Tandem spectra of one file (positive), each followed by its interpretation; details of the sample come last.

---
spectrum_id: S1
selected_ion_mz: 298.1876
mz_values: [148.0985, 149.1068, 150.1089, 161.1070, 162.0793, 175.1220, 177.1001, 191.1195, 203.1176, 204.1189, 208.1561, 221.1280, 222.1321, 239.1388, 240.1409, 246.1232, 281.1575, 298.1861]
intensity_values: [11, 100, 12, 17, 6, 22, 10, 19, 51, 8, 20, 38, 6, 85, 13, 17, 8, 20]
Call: Ion formula probably C13H24N5O3+. Elutes at 3.5 min.
Peak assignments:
298.1861 = C13H24N5O3+ precursor
239.1388 = C12H19N2O3+ (CH5N3 lost)
221.1280 = C12H17N2O2+ (CH7N3O lost)
208.1561 = C10H18N5+ (C3H6O3 lost)
203.1176 = C12H15N2O+ (CH9N3O2 lost)
177.1001 = C8H11N5+•
175.1220 = C11H15N2+
161.1070 = C10H13N2+
149.1068 = C9H13N2+
148.0985 = C9H12N2+•

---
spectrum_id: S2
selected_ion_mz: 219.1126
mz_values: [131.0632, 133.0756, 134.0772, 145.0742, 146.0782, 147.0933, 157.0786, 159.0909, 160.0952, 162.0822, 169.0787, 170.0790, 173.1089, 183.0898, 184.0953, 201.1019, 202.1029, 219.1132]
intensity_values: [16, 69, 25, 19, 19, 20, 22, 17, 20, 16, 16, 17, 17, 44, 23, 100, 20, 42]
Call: Likely formula C12H14N2O2 ([M+H]+, ion C12H15N2O2+). Elutes at 3.5 min.

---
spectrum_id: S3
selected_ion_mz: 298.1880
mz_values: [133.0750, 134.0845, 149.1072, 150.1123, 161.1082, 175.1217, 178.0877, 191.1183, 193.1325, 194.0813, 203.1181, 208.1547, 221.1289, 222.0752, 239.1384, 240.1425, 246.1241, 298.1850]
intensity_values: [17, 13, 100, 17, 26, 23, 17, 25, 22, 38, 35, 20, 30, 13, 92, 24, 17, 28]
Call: Ion formula probably C13H24N5O3+. Elutes at 3.5 min.
Peak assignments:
298.1850 = C13H24N5O3+ precursor
239.1384 = C12H19N2O3+ (CH5N3 lost)
221.1289 = C12H17N2O2+ (CH7N3O lost)
208.1547 = C10H18N5+ (C3H6O3 lost)
203.1181 = C12H15N2O+ (CH9N3O2 lost)
194.0813 = C10H12NO3+
193.1325 = C11H17N2O+
191.1183 = C11H15N2O+
175.1217 = C11H15N2+
161.1082 = C10H13N2+
149.1072 = C9H13N2+
134.0845 = C8H10N2+•
133.0750 = C8H9N2+

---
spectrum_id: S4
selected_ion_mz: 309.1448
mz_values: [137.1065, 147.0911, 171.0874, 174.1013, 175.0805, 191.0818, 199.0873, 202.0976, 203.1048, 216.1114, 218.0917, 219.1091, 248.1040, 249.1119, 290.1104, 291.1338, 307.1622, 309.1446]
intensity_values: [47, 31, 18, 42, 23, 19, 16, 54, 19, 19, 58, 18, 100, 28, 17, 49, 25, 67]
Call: Likely formula C15H20N2O5 ([M+H]+, ion C15H21N2O5+). A better scan would help confirm this. Elutes at 3.5 min.
Peak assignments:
291.1338 = C15H19N2O4+ (H2O lost)
249.1119 = C14H17O4+ (CH4N2O lost)
248.1040 = C14H16O4+•
202.0976 = C13H14O2+•
199.0873 = C12H11N2O+
191.0818 = C10H11N2O2+
147.0911 = C9H11N2+
137.1065 = C8H13N2+

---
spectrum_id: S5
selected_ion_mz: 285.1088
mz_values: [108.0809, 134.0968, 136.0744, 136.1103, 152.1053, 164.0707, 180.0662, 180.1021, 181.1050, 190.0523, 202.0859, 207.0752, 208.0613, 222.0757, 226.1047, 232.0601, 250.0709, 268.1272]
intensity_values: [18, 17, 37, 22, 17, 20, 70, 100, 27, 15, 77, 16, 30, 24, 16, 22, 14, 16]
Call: Ion formula probably C12H17N2O6+. A better scan would help confirm this. Elutes at 3.6 min.
Peak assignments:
250.0709 = C12H12NO5+ (H2O + NH3 lost)
232.0601 = C12H10NO4+ (2 H2O + NH3 lost)
222.0757 = C11H12NO4+ (CH5NO2 lost)
208.0613 = C10H10NO4+ (C2H7NO2 lost)
207.0752 = C10H11N2O3+ (C2H6O3 lost)
180.1021 = C10H14NO2+
180.0662 = C9H10NO3+
164.0707 = C9H10NO2+
136.0744 = C8H10NO+
134.0968 = C9H12N+
108.0809 = C7H10N+

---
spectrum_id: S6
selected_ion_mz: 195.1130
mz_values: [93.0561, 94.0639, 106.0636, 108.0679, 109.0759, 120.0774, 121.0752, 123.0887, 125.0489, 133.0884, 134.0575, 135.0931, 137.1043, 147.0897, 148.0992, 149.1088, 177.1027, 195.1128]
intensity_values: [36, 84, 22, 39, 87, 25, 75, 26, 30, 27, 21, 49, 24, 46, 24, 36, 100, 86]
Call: Likely formula C10H14N2O2 ([M+H]+, ion C10H15N2O2+). Elutes at 3.6 min.

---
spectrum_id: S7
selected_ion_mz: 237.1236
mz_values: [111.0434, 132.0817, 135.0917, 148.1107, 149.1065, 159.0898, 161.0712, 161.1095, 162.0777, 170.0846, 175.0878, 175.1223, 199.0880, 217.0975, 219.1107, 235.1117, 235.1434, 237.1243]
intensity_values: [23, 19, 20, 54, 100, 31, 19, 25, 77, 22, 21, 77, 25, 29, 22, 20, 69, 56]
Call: Ion formula probably C12H17N2O3+. Elutes at 3.6 min.
Structure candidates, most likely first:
Cn1ncc(C=CC(=O)O)c1C=CC(C)(C)O as [M+H]+, p=0.09
pyrraline, NC(CCCCn1c(C=O)ccc1CO)C(=O)O as [M+H-H2O]+, p=0.08
none of these, p=0.83
Peak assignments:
237.1243 = C12H17N2O3+ precursor
175.1223 = C11H15N2+ (CH2O3 lost)
175.0878 = C10H11N2O+ (C2H6O2 lost)
170.0846 = C11H10N2+•
162.0777 = C9H10N2O+•
161.0712 = C9H9N2O+ (C3H8O2 lost)
149.1065 = C9H13N2+ (C3H4O3 lost)
148.1107 = C10H14N+ (C2H3NO3 lost)
135.0917 = C8H11N2+
132.0817 = C9H10N+
111.0434 = C6H7O2+

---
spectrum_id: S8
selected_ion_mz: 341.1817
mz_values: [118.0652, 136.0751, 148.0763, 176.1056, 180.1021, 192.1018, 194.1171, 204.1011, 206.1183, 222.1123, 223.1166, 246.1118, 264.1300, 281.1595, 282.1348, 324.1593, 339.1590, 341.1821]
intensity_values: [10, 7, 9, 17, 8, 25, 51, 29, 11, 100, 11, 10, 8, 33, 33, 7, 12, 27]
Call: Precursor loses C2H4O2 to 281.1595. Fragments with one fitting formula: 118.0652 C8H8N+. Ranked ion formulas (unconfirmed): C15H25N4O5+ 0.12. Elutes at 3.7 min.

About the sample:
Organism or sample type: Solanum tuberosum
Mass spectrometer: maXis Impact
Study design: Metabolites of potato tubers were profiled by C18 LC-MS/MS in positive mode. Six potato types with white, red or purple flesh were compared after six processing methods (raw, baked, fried, chipped, microwaved, steamed), with three replicates each.
This injection: method: C18 reversed-phase, positive polarity, maXis Impact; flesh color: Purple; treatment: Chips; material: potato tuber; strain: All Blue
Dataset: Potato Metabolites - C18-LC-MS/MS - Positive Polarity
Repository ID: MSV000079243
